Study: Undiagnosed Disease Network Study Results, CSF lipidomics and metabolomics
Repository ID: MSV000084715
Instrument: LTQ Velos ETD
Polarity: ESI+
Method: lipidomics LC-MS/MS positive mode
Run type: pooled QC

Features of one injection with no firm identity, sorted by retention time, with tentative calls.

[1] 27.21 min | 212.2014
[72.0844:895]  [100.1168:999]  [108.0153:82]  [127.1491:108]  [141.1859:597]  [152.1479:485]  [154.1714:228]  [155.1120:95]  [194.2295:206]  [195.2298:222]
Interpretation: Ion formula probably C13H26NO+. A better scan would help confirm this.

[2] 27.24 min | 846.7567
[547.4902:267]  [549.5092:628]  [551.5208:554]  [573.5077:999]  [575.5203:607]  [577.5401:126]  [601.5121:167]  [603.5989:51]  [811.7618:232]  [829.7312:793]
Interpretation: Ion formula probably C53H100NO6+. A better scan would help confirm this.

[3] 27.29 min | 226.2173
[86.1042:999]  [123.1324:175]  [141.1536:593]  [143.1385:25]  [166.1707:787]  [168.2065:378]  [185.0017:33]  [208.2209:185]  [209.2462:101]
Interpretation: Ion formula probably C14H28NO+. A better scan would help confirm this.

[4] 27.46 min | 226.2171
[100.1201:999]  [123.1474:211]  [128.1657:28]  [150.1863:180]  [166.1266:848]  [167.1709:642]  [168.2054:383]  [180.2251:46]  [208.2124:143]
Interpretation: Ion formula probably C14H28NO+. A better scan would help confirm this.

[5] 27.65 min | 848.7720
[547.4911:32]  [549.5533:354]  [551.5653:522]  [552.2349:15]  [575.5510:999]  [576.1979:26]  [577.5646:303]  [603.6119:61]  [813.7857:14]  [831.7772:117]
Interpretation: Ion formula probably C53H102NO6+. A better scan would help confirm this.

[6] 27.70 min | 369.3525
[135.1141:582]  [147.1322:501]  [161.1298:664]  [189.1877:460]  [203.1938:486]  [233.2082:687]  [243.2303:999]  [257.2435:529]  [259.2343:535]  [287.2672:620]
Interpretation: Ion formula probably C27H45+. A better scan would help confirm this. Some main peaks are unassigned, so the spectrum may be mixed.

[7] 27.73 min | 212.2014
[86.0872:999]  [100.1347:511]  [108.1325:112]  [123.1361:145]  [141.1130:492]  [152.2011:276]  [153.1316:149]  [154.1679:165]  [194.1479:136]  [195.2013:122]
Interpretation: Ion formula probably C13H26NO+. A better scan would help confirm this.

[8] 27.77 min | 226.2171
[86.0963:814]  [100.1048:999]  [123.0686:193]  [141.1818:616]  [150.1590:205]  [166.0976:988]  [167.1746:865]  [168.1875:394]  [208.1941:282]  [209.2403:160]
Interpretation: Ion formula probably C14H28NO+. A better scan would help confirm this.
